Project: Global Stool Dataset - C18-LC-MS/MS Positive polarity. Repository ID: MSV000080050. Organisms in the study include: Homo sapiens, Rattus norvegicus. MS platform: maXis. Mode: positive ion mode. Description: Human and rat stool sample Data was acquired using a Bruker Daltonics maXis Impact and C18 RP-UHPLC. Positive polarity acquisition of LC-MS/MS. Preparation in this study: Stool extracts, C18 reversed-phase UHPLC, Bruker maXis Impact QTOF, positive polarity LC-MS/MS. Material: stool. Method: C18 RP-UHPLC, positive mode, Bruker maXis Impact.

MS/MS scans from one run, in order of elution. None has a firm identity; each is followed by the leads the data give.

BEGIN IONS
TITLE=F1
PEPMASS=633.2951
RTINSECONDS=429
446.207 100
287.173 77
464.218 74
180.102 73 C10H14NO2+
285.161 72
299.139 57 C17H19N2O3+
311.138 53 C18H19N2O3+
166.084 35
313.154 32 C18H21N2O3+
347.159 29 C18H23N2O5+
465.223 29
466.229 27
301.154 25 C17H21N2O3+
288.177 23
286.162 23
329.149 23 C18H21N2O4+
420.228 18
510.129 18
END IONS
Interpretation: Tentative composition C34H41N4O8+. Class: Tetrapyrroles and derivatives. This scan alone may not settle the call. Confidence 0.89.

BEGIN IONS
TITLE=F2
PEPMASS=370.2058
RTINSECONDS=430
132.011 100 C4H6NO2S+
310.182 46 C17H28NO2S+ (loss of C2H4O2)
264.178 33 C16H26NS+
370.208 24 C19H32NO4S+ precursor
324.197 19 C18H30NO2S+ (loss of CH2O2)
311.185 16
119.087 15
109.101 14 C8H13+
131.016 13 C5H7O2S+
133.016 11
105.071 11
161.133 9 C12H17+
97.012 9
159.115 9
206.190 8 C14H24N+
195.120 8 C12H19S+
146.028 8 C5H8NO2S+
117.070 8 C9H9+
END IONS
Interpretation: Tentative composition C19H32NO4S+. Confidence 0.62.

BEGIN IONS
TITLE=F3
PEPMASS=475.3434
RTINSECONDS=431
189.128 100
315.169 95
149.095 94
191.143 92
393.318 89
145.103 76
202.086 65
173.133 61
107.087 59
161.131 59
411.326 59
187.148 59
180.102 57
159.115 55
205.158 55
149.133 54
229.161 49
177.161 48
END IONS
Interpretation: Tentative composition C29H47O5+.

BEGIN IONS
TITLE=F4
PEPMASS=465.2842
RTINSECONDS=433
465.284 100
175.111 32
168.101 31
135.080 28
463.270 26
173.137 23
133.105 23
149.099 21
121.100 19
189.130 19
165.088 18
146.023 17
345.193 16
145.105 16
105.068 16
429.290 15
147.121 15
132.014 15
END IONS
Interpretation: Tentative composition C26H41O7+. This scan alone may not settle the call. Some main peaks are unassigned, so the spectrum may be mixed.

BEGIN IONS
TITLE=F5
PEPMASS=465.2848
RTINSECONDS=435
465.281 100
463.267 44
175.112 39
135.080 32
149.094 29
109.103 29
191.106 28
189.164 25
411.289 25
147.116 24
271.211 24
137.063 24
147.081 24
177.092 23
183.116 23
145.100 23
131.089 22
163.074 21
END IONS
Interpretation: Tentative composition C26H41O7+.

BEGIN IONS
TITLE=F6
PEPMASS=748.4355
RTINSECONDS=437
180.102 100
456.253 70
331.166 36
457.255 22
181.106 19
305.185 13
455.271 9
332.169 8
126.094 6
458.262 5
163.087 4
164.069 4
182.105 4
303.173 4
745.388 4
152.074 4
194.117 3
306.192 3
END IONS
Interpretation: Ranked ion formulas (unconfirmed): C37H67NO12P+ 0.11. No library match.

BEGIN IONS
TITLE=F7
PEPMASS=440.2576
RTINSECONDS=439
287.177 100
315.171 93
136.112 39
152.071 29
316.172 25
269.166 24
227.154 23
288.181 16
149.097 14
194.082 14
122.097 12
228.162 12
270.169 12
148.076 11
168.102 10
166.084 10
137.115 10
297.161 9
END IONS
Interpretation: Fragments with one fitting formula: 136.112 C9H14N+, 122.097 C8H12N+. Ranked ion formulas (unconfirmed): C22H38N3O4S+ 0.12. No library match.

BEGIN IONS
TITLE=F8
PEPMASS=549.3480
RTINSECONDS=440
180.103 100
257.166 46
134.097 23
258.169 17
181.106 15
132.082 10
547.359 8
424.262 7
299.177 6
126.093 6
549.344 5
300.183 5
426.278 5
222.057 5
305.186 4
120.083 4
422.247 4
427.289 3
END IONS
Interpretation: Fragments with one fitting formula: 134.097 C9H12N+, 132.082 C9H10N+. Formula: undetermined. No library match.

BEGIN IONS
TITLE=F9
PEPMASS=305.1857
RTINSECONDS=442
180.101 100 C10H14NO2+
130.067 60
120.079 31 C8H10N+
167.076 25
131.067 24
121.098 21 C4H13N2O2+
134.109 19
173.042 18
163.146 17
133.103 16
189.170 16
204.071 16
243.155 16
158.101 16
161.092 16 C6H13N2O3+
175.117 15
175.148 15 C13H19+
105.070 15 C8H9+
END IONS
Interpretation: Tentative composition C17H25N2O3+. This scan alone may not settle the call. Confidence 0.75.

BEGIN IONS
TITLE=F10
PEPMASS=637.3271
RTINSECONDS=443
345.146 100
180.103 23 C10H14NO2+
346.150 22
342.182 4
347.150 4
181.104 4
293.185 3
305.180 3
464.230 3
303.180 3
634.426 3
126.090 3
155.073 3
164.067 3
159.115 2
301.153 2
163.102 2
202.082 2
END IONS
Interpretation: Tentative composition C34H45N4O8+. Confidence 0.64.

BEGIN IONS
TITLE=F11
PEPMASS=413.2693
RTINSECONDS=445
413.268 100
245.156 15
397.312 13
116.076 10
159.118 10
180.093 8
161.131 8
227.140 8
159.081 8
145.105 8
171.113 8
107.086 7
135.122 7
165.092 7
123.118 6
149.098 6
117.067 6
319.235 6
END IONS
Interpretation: Tentative composition C24H38NaO4+. This scan alone may not settle the call.

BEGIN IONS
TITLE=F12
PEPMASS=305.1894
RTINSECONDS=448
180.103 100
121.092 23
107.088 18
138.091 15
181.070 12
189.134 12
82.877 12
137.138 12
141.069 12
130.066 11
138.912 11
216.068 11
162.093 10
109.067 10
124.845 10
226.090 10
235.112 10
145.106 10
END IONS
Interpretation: Formula: undetermined. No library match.

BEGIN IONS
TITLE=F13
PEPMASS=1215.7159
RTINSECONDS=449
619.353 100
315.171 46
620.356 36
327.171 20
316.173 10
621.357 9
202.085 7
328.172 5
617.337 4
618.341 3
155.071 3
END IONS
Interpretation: Tentative composition C66H96N8NaO12+. Some main peaks are unassigned, so the spectrum may be mixed.

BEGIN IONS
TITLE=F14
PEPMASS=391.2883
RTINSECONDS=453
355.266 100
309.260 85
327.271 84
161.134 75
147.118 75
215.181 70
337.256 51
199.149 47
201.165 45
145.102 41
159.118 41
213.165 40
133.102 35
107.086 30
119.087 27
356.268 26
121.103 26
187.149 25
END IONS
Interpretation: Precursor loses 2 H2O to 355.266, 3 H2O to 337.256, CH2O2 + H2O to 327.271. Fragments with one fitting formula: 133.102 C10H13+, 107.086 C8H11+. Formula: undetermined. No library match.

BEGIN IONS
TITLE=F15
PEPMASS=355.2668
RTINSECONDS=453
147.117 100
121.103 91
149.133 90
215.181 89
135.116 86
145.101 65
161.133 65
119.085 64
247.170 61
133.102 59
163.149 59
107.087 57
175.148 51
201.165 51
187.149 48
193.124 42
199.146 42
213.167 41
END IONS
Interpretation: Fragments with one fitting formula: 163.149 C12H19+, 161.133 C12H17+, 149.133 C11H17+, 147.117 C11H15+, 145.101 C11H13+, 135.116 C10H15+, 119.085 C9H11+, 107.087 C8H11+. Formula: undetermined. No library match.

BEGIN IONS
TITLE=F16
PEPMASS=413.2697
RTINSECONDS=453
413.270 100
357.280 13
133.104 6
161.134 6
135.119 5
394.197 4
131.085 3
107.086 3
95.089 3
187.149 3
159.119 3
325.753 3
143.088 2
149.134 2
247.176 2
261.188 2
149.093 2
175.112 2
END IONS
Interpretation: Fragments with one fitting formula: 107.086 C8H11+. Formula: undetermined. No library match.

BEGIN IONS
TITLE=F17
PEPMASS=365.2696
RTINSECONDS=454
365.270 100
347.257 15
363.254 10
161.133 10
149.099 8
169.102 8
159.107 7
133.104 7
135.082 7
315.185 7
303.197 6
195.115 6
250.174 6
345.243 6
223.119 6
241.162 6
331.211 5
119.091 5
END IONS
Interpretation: Tentative composition C22H37O4+.

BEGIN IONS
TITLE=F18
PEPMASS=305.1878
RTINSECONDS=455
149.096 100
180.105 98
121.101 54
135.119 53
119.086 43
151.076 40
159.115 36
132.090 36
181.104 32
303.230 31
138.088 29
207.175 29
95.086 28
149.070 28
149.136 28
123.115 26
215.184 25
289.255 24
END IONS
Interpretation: Tentative composition C17H25N2O3+. This scan alone may not settle the call. Some main peaks are unassigned, so the spectrum may be mixed.

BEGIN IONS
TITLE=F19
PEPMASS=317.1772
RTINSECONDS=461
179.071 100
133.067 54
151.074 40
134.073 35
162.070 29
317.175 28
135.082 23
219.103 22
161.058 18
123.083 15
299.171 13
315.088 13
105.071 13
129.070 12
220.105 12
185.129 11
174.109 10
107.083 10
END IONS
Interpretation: Tentative composition C19H25O4+. This scan alone may not settle the call.

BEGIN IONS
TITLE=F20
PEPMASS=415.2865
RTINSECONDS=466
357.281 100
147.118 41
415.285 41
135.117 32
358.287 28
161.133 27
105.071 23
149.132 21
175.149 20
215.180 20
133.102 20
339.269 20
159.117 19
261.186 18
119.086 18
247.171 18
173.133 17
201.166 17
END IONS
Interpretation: Fragments with one fitting formula: 159.117 C12H15+, 149.132 C11H17+, 147.118 C11H15+, 135.117 C10H15+, 133.102 C10H13+, 119.086 C9H11+. Ranked ion formulas (unconfirmed): C23H43O4S+ 0.31. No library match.

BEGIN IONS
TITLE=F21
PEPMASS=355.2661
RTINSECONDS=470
145.101 100 C11H13+
149.134 71
309.259 66 C23H33+ (loss of CH2O2)
133.102 50 C10H13+
147.119 49
161.134 41
159.117 36 C12H15+
109.102 33
107.086 31 C8H11+
201.164 30 C15H21+
261.185 30 C17H25O2+ (loss of C7H10)
175.147 30 C13H19+
213.166 27
121.101 26 C9H13+
247.171 25 C16H23O2+
199.149 25 C15H19+
119.086 24 C9H11+
163.147 24 C12H19+
END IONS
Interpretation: Ion C24H35O2+, likely [M+H-2H2O]+ of C24H38O4; structure open. Class: Steroids and steroid derivatives. This scan alone may not settle the call. Confidence 0.78.
Possible structures for C24H38O4 [M+H-2H2O]+ (probability): 12-Ketolithocholic acid, CC(CCC(=O)O)C1CCC2C3CCC4CC(O)CCC4(C)C3CC(=O)C12C (36%); other (64%)

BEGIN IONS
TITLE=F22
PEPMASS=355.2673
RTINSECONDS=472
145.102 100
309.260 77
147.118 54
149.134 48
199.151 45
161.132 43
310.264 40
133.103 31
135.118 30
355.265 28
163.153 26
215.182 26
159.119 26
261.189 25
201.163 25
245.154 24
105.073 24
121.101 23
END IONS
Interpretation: Precursor loses CH2O2 to 309.260. Fragments with one fitting formula: 147.118 C11H15+, 145.102 C11H13+, 121.101 C9H13+. Ranked ion formulas (unconfirmed): C21H39O2S+ 0.17. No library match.

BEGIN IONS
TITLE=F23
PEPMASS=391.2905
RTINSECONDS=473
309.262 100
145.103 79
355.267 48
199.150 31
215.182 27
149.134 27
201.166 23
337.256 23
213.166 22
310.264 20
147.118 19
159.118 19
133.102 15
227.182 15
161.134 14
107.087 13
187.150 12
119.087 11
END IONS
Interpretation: Precursor loses 2 H2O to 355.267, 3 H2O to 337.256. Formula: undetermined. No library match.

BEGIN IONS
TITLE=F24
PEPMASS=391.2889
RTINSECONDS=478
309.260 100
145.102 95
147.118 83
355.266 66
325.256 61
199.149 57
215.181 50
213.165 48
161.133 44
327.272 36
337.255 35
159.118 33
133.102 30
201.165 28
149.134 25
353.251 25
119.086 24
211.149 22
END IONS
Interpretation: Precursor loses 2 H2O to 355.266, 3 H2O to 337.255, CH2O2 + H2O to 327.272. Fragments with one fitting formula: 119.086 C9H11+. Formula: undetermined. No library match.

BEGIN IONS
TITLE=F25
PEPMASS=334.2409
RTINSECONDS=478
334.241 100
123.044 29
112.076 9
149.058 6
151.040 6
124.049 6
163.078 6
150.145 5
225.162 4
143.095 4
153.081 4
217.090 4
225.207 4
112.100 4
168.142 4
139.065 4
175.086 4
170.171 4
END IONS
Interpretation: Ranked ion formulas (unconfirmed): C17H36NO3S+ 0.13. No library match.
